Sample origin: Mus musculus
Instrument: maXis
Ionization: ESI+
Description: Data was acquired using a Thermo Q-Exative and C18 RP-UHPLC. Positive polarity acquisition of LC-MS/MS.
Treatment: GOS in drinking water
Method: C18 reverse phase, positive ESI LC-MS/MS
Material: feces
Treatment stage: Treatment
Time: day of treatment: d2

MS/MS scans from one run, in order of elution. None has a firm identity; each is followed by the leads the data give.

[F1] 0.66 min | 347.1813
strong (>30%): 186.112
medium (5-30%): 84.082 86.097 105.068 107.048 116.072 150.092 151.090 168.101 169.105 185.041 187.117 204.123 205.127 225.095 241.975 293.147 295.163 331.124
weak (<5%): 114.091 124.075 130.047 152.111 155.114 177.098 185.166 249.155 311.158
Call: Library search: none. Tentative formulas, best first: C15H27N2O7+ (63% of fragment height). Top candidate: [M+H]+ of C15H26N2O7. Assuming C15H27N2O7+: main product ions: 186.112 C9H16NO3+, 168.101 C9H14NO2+.

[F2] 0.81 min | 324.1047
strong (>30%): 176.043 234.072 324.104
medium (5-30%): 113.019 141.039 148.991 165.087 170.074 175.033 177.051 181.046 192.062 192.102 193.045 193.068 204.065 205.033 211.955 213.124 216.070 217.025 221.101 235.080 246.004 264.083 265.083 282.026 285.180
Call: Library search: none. No formula scored well. Losses from the precursor: C2H4O2 to 264.083, C5H8O4 to 192.062.

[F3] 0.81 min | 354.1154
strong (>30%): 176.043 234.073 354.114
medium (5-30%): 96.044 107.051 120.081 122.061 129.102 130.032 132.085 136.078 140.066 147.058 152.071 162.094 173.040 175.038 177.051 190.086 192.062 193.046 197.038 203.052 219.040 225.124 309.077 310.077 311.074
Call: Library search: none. No formula scored well. Losses from the precursor: C6H10O5 to 192.062. Fragments with one fitting formula: 152.071 C8H10NO2+, 120.081 C8H10N+. Possible markers: 120.081 (phenylalanine immonium).

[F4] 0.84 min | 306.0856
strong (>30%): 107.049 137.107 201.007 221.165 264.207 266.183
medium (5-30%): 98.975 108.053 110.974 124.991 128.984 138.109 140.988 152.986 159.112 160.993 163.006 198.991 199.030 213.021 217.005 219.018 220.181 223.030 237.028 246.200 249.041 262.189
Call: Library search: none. No formula scored well. Fragments with one fitting formula: 137.107 C8H13N2+, 107.049 C7H7O+.

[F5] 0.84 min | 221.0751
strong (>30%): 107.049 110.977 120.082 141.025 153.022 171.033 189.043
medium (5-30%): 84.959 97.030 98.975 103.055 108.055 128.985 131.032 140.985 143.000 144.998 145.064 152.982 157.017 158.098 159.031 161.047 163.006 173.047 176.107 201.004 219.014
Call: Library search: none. No formula scored well. Fragments with one fitting formula: 120.082 C8H10N+, 107.049 C7H7O+, 103.055 C8H7+. Possible markers: 120.082 (phenylalanine immonium).

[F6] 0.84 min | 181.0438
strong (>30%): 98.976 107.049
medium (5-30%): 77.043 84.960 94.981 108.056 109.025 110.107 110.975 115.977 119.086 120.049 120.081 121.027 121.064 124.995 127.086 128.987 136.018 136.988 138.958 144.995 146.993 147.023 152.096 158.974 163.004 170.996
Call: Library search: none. No formula scored well.

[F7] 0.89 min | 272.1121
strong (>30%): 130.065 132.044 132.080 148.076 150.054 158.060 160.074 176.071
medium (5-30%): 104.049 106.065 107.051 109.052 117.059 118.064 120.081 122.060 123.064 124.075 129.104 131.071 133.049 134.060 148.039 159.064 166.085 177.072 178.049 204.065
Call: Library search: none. Tentative formulas, best first: C12H18NO6+ (89% of fragment height). Assuming C12H18NO6+: assigned ions: 176.071 C10H10NO2+, 158.060 C10H8NO+, 132.044 C8H6NO+, 130.065 C9H8N+.

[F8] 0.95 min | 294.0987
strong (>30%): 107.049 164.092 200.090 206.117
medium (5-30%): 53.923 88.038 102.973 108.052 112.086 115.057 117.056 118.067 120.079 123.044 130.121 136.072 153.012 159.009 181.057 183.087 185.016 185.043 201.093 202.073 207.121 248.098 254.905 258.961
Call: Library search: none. No formula scored well. Fragments with one fitting formula: 112.086 C5H10N3+, 88.038 C3H6NO2+.
